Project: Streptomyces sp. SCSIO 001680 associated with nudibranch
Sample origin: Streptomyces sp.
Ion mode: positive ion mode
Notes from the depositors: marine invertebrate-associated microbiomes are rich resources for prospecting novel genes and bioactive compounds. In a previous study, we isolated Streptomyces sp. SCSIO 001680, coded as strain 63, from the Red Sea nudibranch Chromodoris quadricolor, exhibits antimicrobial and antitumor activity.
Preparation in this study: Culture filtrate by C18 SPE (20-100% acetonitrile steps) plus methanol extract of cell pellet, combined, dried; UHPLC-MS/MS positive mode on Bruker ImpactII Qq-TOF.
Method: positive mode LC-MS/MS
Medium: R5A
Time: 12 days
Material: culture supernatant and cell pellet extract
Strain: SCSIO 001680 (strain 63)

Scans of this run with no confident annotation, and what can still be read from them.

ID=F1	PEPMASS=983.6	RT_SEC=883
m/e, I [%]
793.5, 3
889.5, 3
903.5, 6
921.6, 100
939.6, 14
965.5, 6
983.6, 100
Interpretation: Best ion formula, uncertain: C49H84NaO18+. Likely class: Organooxygen compounds. Estimated probability 0.77.

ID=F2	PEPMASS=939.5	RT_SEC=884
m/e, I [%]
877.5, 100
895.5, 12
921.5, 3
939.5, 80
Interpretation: [M+Na]+ of C47H80O17; a weak lead is maduramicin acid, COC1CC(OC2CC(C3OC(C)(O)C(C)CC3C)OC2C2(C)CCC(C3(C)CCC4(CC(O)C(C)C(C(C)C5OC(O)(CC(=O)O)C(C)C(OC)C5OC)O4)O3)O2)OC(C)C1OC or something close to it. Estimated probability 0.58.
Ranked candidates for C47H80O17 [M+Na]+: maduramicin acid, COC1CC(OC2CC(C3OC(C)(O)C(C)CC3C)OC2C2(C)CCC(C3(C)CCC4(CC(O)C(C)C(C(C)C5OC(O)(CC(=O)O)C(C)C(OC)C5OC)O4)O3)O2)OC(C)C1OC 32%; COC1CC(CC2OC(O)(C(O)C(=O)O)C(C)C(OC)C2(C)OC)OC2(OC(C)(C3CCC(C4CCC(C5OC(C)(O)C(C)C(OCC6CCCCO6)C5C)O4)O3)C(OC)C2C)C1C 7%; C15-demethoxy K41-A, COC1CCC(OC2C(C)C(C3CCC(C4CCC(C5(C)CC(C)C6(OC(CC7OC(O)(C(O)C(=O)O)C(C)C(OC)C7(C)OC)CC(OC)C6C)O5)O4)O3)OC(C)(O)C2C)OC1C 4%; not listed 57%

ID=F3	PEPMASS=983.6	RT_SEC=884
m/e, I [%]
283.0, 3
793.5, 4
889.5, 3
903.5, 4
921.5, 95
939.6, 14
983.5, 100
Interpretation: Best ion formula, uncertain: C49H84NaO18+. Likely class: Organooxygen compounds. Estimated probability 0.77.

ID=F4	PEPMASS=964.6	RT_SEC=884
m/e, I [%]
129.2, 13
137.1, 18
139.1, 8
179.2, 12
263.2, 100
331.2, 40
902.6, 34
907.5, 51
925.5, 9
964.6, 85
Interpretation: Best ion formula, uncertain: C48H86NO18+. Another ion of the same compound would help confirm this.

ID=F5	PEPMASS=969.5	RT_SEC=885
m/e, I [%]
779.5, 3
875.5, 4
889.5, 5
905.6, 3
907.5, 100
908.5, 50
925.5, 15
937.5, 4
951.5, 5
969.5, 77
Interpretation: [M+Na]+ of C48H82O18; best candidate, uncertain: Antibiotic K 41, COC1CCC(OC2C(C)C(C3CCC(C4CCC(C5(C)OC6(OC(CC7OC(O)(C(O)C(=O)O)C(C)C(OC)C7(C)OC)CC(OC)C6C)C(C)C5OC)O4)O3)OC(C)(O)C2C)OC1C. Likely class: Organooxygen compounds. Estimated probability 0.67.
Ranked candidates for C48H82O18 [M+Na]+: Antibiotic K 41, COC1CCC(OC2C(C)C(C3CCC(C4CCC(C5(C)OC6(OC(CC7OC(O)(C(O)C(=O)O)C(C)C(OC)C7(C)OC)CC(OC)C6C)C(C)C5OC)O4)O3)OC(C)(O)C2C)OC1C 67%; COC1CCOC(OC2C(C)C(C3CCC(C4CCC(C5(C)OC6(OC(CC7OC(O)(C(O)C(=O)O)C(C)C(OC)C7(C)OC)CC(OC)C6C)C(C)C5OC)O4)O3)OC(C)(O)C2C)C1C 10%; not listed 23%

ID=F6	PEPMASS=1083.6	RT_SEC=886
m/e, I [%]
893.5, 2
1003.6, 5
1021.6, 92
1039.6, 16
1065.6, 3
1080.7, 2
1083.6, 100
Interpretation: Best ion formula, uncertain: C54H92NaO20+. Estimated probability 0.50.
Ranked candidates for C54H92O20 [M+Na]+: CCC1C(O)C(O)(C(O)C(=O)O)OC(CC2CC(OC)C(C)C3(O2)OC(C)(C2CCC(C4CCC(C5OC(C)(O)C(C)C(OC6CCC(OC)C(C)O6)C5C)O4)O2)C(OC2CCC(OC)C(C)O2)C3C)C1(C)OC 7%; COC1CCC(OC2C(C)C(C3CCC(C4CCC(C5(C)OC6(OC(CC7OC(O)(C(O)C(=O)O)C(C)C(OC)C7(C)OC)CC(OC)C6C)C(C)C5OC5CCC(OC)C(C)O5)O4)O3)OC(C)(O)C2C)OC1C 4%; not listed 89%

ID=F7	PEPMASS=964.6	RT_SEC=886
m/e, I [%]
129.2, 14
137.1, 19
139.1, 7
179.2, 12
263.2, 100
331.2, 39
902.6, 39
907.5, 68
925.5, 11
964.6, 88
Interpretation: Best ion formula, uncertain: C48H86NO18+. Another ion of the same compound would help confirm this.

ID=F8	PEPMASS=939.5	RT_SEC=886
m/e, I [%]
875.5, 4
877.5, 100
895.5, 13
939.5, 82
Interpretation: [M+Na]+ of C47H80O17; a weak lead is maduramicin acid, COC1CC(OC2CC(C3OC(C)(O)C(C)CC3C)OC2C2(C)CCC(C3(C)CCC4(CC(O)C(C)C(C(C)C5OC(O)(CC(=O)O)C(C)C(OC)C5OC)O4)O3)O2)OC(C)C1OC or something close to it. Estimated probability 0.62.
Ranked candidates for C47H80O17 [M+Na]+: maduramicin acid, COC1CC(OC2CC(C3OC(C)(O)C(C)CC3C)OC2C2(C)CCC(C3(C)CCC4(CC(O)C(C)C(C(C)C5OC(O)(CC(=O)O)C(C)C(OC)C5OC)O4)O3)O2)OC(C)C1OC 48%; COC1CC(C)OC(OC2CC(C3OC(C)(O)C(C)CC3C)OC2C2(C)CCC(C3(C)CCC4(CC(O)C(C)C(C(C)C5OC(O)(CC(=O)O)C(C)C(OC)C5OC)O4)O3)O2)C1OC 6%; not listed 46%

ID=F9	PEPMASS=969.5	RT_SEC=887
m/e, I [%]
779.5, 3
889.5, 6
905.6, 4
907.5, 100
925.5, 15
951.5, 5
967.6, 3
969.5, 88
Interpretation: [M+Na]+ of C48H82O18; best candidate, uncertain: Antibiotic K 41, COC1CCC(OC2C(C)C(C3CCC(C4CCC(C5(C)OC6(OC(CC7OC(O)(C(O)C(=O)O)C(C)C(OC)C7(C)OC)CC(OC)C6C)C(C)C5OC)O4)O3)OC(C)(O)C2C)OC1C. Likely class: Organooxygen compounds. Estimated probability 0.69.
Ranked candidates for C48H82O18 [M+Na]+: Antibiotic K 41, COC1CCC(OC2C(C)C(C3CCC(C4CCC(C5(C)OC6(OC(CC7OC(O)(C(O)C(=O)O)C(C)C(OC)C7(C)OC)CC(OC)C6C)C(C)C5OC)O4)O3)OC(C)(O)C2C)OC1C 69%; COC1CCOC(OC2C(C)C(C3CCC(C4CCC(C5(C)OC6(OC(CC7OC(O)(C(O)C(=O)O)C(C)C(OC)C7(C)OC)CC(OC)C6C)C(C)C5OC)O4)O3)OC(C)(O)C2C)C1C 10%; not listed 21%

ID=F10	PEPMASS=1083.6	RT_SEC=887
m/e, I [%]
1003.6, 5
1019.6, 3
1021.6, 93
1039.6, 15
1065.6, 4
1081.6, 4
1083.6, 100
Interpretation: Best ion formula, uncertain: C54H92NaO20+. Estimated probability 0.50.
Ranked candidates for C54H92O20 [M+Na]+: CCC1C(O)C(O)(C(O)C(=O)O)OC(CC2CC(OC)C(C)C3(O2)OC(C)(C2CCC(C4CCC(C5OC(C)(O)C(C)C(OC6CCC(OC)C(C)O6)C5C)O4)O2)C(OC2CCC(OC)C(C)O2)C3C)C1(C)OC 7%; COC1CCC(OC2C(C)C(C3CCC(C4CCC(C5(C)OC6(OC(CC7OC(O)(C(O)C(=O)O)C(C)C(OC)C7(C)OC)CC(OC)C6C)C(C)C5OC5CCC(OC)C(C)O5)O4)O3)OC(C)(O)C2C)OC1C 4%; not listed 89%

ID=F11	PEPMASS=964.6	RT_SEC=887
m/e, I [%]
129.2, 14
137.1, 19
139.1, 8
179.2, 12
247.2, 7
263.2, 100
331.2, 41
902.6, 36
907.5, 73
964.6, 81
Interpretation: Best ion formula, uncertain: C48H86NO18+. Likely class: Organooxygen compounds. Another ion of the same compound would help confirm this. Estimated probability 0.89.

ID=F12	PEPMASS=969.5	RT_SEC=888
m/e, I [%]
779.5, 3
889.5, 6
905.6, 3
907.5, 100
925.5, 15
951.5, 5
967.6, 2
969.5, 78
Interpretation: [M+Na]+ of C48H82O18; best candidate, uncertain: Antibiotic K 41, COC1CCC(OC2C(C)C(C3CCC(C4CCC(C5(C)OC6(OC(CC7OC(O)(C(O)C(=O)O)C(C)C(OC)C7(C)OC)CC(OC)C6C)C(C)C5OC)O4)O3)OC(C)(O)C2C)OC1C. Likely class: Organooxygen compounds. Estimated probability 0.69.
Ranked candidates for C48H82O18 [M+Na]+: Antibiotic K 41, COC1CCC(OC2C(C)C(C3CCC(C4CCC(C5(C)OC6(OC(CC7OC(O)(C(O)C(=O)O)C(C)C(OC)C7(C)OC)CC(OC)C6C)C(C)C5OC)O4)O3)OC(C)(O)C2C)OC1C 69%; COC1CCOC(OC2C(C)C(C3CCC(C4CCC(C5(C)OC6(OC(CC7OC(O)(C(O)C(=O)O)C(C)C(OC)C7(C)OC)CC(OC)C6C)C(C)C5OC)O4)O3)OC(C)(O)C2C)C1C 10%; not listed 21%

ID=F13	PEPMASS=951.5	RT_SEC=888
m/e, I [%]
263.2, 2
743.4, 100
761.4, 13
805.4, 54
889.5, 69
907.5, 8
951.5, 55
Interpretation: Best ion formula, uncertain: C48H80NaO17+. Another ion of the same compound would help confirm this. Estimated probability 0.78.

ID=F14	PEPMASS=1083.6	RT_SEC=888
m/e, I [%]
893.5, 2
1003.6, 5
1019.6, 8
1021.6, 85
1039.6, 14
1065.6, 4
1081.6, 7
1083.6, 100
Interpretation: Best ion formula, uncertain: C54H92NaO20+. Estimated probability 0.50.
Ranked candidates for C54H92O20 [M+Na]+: CCC1C(O)C(O)(C(O)C(=O)O)OC(CC2CC(OC)C(C)C3(O2)OC(C)(C2CCC(C4CCC(C5OC(C)(O)C(C)C(OC6CCC(OC)C(C)O6)C5C)O4)O2)C(OC2CCC(OC)C(C)O2)C3C)C1(C)OC 7%; COC1CCC(OC2C(C)C(C3CCC(C4CCC(C5(C)OC6(OC(CC7OC(O)(C(O)C(=O)O)C(C)C(OC)C7(C)OC)CC(OC)C6C)C(C)C5OC5CCC(OC)C(C)O5)O4)O3)OC(C)(O)C2C)OC1C 4%; not listed 89%

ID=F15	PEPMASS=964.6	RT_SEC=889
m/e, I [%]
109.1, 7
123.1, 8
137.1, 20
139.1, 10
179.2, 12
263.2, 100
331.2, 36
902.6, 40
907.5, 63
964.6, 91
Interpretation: Best ion formula, uncertain: C48H86NO18+. Another ion of the same compound would help confirm this.
